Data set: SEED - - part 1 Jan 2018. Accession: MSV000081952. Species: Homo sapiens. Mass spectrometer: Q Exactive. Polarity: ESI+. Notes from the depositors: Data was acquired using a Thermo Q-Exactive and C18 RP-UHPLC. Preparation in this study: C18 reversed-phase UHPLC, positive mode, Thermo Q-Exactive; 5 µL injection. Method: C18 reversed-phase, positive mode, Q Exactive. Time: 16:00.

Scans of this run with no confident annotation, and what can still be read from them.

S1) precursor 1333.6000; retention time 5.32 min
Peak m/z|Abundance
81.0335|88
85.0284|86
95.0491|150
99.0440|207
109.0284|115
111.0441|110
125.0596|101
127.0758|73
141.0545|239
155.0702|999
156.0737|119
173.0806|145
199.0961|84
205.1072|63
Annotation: By mass alone: 155.0702 C8H11O3+, 141.0545 C7H9O3+, 127.0758 C7H11O2+, 125.0596 C7H9O2+, 111.0441 C6H7O2+, 109.0284 C6H5O2+, 99.0440 C5H7O2+, 95.0491 C6H7O+, 85.0284 C4H5O2+, 81.0335 C5H5O+. No formula scored well. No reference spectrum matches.

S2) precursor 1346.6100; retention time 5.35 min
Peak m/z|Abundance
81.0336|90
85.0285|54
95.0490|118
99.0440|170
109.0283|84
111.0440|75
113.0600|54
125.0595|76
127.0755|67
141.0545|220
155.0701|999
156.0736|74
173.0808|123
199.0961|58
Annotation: By mass alone: 155.0701 C8H11O3+, 141.0545 C7H9O3+, 127.0755 C7H11O2+, 125.0595 C7H9O2+, 113.0600 C6H9O2+, 111.0440 C6H7O2+, 109.0283 C6H5O2+, 99.0440 C5H7O2+, 95.0490 C6H7O+, 85.0285 C4H5O2+, 81.0336 C5H5O+. No formula scored well. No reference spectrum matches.

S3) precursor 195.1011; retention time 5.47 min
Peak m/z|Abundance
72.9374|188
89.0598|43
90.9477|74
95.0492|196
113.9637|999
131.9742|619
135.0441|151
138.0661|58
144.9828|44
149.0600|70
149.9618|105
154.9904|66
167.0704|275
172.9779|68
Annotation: C11H15O3+; most likely C11H14O3 as [M+H]+. No structure assigned. Some main peaks are unassigned, so the spectrum may be mixed.

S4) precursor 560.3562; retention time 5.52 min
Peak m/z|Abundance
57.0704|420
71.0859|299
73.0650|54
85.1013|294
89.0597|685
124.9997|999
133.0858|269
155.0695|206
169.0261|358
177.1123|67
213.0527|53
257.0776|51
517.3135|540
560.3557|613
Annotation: By mass alone: 133.0858 C6H13O3+, 89.0597 C4H9O2+, 85.1013 C6H13+, 73.0650 C4H9O+, 71.0859 C5H11+, 57.0704 C4H9+. Commonly read as 133.0858 (polyethylene glycol unit), 89.0597 (polyethylene glycol unit), though other structures fit. No formula scored well. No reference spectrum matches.

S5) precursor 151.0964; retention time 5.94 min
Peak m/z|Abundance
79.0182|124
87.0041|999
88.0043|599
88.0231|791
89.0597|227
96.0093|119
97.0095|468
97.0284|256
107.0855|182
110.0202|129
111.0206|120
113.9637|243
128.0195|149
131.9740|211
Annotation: Ion formula C6H15O4+; adduct and structure open. Some main peaks are unassigned, so the spectrum may be mixed.

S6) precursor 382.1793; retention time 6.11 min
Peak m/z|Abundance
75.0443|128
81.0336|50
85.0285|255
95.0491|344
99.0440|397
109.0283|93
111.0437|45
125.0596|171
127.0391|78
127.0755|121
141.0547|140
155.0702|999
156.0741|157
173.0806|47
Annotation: Ion formula C16H29O10+; adduct and structure open. What was isolated is the M+1 isotope of that ion.

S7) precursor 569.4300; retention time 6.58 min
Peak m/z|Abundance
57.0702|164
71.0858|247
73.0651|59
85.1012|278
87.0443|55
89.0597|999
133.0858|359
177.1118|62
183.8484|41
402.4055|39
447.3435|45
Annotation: By mass alone: 133.0858 C6H13O3+, 89.0597 C4H9O2+, 87.0443 C4H7O2+, 85.1012 C6H13+, 73.0651 C4H9O+, 71.0858 C5H11+, 57.0702 C4H9+. Commonly read as 133.0858 (polyethylene glycol unit), 89.0597 (polyethylene glycol unit), though other structures fit. No formula scored well. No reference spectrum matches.

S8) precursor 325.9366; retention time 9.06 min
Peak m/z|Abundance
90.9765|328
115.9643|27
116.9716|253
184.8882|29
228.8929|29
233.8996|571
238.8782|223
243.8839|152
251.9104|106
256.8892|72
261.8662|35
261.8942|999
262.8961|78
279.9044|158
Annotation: Likely inorganic or metal-containing ion.

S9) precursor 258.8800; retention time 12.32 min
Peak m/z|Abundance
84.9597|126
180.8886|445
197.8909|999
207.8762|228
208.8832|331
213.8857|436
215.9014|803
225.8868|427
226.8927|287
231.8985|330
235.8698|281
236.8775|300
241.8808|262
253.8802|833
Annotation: Likely inorganic or metal-containing ion.
